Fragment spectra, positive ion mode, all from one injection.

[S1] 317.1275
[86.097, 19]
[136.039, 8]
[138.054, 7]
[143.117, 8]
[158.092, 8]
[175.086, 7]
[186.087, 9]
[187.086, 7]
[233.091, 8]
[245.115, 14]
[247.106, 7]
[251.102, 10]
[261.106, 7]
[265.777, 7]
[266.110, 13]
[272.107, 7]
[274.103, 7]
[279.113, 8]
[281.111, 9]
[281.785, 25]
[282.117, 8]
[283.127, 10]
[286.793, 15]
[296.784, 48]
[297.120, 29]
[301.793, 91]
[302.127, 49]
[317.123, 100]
Low-mass fragments fit 86.097 C5H12N+. Commonly read as 86.097 (leucine or isoleucine immonium), though other structures fit. RT 127 s.

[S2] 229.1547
[81.070, 1]
[84.045, 2]
[84.081, 2]
[86.097, 62] "C5H12N+"
[93.070, 2]
[95.050, 1]
[95.086, 1]
[99.045, 2]
[105.070, 1]
[109.065, 2]
[114.038, 1]
[116.071, 100] "C5H10NO2+"
[118.087, 1]
[120.081, 2]
[121.065, 1]
[129.103, 2]
[130.086, 1]
[137.060, 2]
[151.076, 1]
[165.055, 2]
[165.091, 1]
[175.120, 1]
[183.114, 3]
[183.150, 1]
[193.087, 2]
[211.061, 1]
[211.152, 2]
[229.155, 24] "C11H21N2O3+ precursor"
[M+H]+ of C11H20N2O3; a weak lead is H-Ile-Pro-OH, CCC(C)C(N)C(=O)N1CCCC1C(=O)O or something close to it. Class: Carboxylic acids and derivatives. RT 136 s.
Chance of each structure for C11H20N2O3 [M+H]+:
18% H-Ile-Pro-OH, CCC(C)C(N)C(=O)N1CCCC1C(=O)O
14% Leucylproline, CC(C)CC(N)C(=O)N1CCCC1C(=O)O
68% not listed

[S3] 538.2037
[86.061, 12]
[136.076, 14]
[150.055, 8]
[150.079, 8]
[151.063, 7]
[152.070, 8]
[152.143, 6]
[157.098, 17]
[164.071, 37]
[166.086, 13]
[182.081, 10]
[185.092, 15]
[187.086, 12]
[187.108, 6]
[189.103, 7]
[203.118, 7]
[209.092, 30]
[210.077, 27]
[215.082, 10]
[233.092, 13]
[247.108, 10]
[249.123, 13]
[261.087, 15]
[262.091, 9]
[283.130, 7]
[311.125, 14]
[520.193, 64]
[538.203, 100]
Low-mass fragments fit 157.098 C7H13N2O2+, 150.055 C8H8NO2+, 136.076 C8H10NO+, 86.061 C4H8NO+. Commonly read as 136.076 (tyrosine immonium), though other structures fit. RT 138 s.

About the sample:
Source given for the study: environmental samples
MS platform: Q Exactive
Preparation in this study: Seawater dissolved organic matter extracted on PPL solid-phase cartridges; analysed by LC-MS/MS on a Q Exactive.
Sample: material: seawater dissolved organic matter (PPL extract); extract: PPL solid phase extraction; setting: coastal survey (SMART)
Dataset: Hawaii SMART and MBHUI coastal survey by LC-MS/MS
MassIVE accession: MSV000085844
